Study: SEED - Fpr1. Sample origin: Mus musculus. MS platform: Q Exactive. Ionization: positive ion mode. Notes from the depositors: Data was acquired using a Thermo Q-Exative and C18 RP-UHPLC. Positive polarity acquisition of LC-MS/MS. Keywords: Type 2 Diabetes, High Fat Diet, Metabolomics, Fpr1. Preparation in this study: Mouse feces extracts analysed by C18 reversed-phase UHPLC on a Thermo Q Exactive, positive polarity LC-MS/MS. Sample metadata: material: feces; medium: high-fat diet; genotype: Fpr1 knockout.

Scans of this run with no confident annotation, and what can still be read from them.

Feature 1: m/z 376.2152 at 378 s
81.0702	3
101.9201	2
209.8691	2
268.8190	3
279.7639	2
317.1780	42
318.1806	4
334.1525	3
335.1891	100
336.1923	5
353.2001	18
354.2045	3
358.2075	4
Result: Unknown.

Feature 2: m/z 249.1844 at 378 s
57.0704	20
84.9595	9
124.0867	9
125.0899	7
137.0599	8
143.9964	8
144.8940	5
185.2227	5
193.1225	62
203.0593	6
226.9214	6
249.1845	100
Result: [M+H]+ of C16H24O2; best candidate, uncertain: 3',5'-Bis(tert-butyl)-4'-hydroxyacetophenone, CC(=O)c1cc(C(C)(C)C)c(O)c(C(C)(C)C)c1. (p = 0.60).
Peak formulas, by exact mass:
- 57.0704 C4H9+
- 137.0599 C8H9O2+
- 193.1225 C12H17O2+
- 249.1845 C16H25O2+ (precursor)
Chance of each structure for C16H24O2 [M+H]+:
- 3',5'-Bis(tert-butyl)-4'-hydroxyacetophenone, CC(=O)c1cc(C(C)(C)C)c(O)c(C(C)(C)C)c1 (60%)
- none of these (40%)

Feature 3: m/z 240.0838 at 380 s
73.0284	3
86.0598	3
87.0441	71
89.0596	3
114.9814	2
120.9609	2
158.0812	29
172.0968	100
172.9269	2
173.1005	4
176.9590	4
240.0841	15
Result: C9H15NNaO5+; most likely C9H15NO5 as [M+Na]+. No structure assigned. This ion alone may not settle the call. (p = 0.86).
Peak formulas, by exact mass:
- 87.0441 C4H7O2+
- 158.0812 C7H12NO3+
- 172.0968 C8H14NO3+
- 240.0841 C9H15NNaO5+ (precursor)

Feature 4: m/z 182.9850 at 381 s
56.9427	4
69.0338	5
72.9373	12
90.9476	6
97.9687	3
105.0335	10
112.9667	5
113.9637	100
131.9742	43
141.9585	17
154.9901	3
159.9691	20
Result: Likely inorganic or metal-containing ion. (p = 0.80)

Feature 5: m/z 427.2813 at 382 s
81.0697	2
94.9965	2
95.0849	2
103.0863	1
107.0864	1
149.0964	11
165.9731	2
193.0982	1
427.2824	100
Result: Best ion formula, uncertain: C27H39O4+. This scan alone may not settle the call. (p = 0.75).
Peak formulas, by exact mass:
- 81.0697 C6H9+
- 95.0849 C7H11+
- 107.0864 C8H11+
- 149.0964 C10H13O+
- 427.2824 C27H39O4+ (precursor)

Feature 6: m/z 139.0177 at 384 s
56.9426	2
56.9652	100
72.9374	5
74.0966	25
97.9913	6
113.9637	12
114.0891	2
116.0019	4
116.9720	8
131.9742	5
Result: Likely inorganic or metal-containing ion. (p = 0.80)

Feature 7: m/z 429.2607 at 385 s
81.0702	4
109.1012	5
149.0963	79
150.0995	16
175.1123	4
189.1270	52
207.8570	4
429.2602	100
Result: Candidate ion formulas, none certain: C21H37N2O7+, score 0.08. Low-mass fragments fit 149.0963 C10H13O+, 109.1012 C8H13+.

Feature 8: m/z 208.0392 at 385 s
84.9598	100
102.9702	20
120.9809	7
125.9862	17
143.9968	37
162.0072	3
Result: Reads as calcium adduct ion (CaC7H10N3O2+). (p = 0.80)
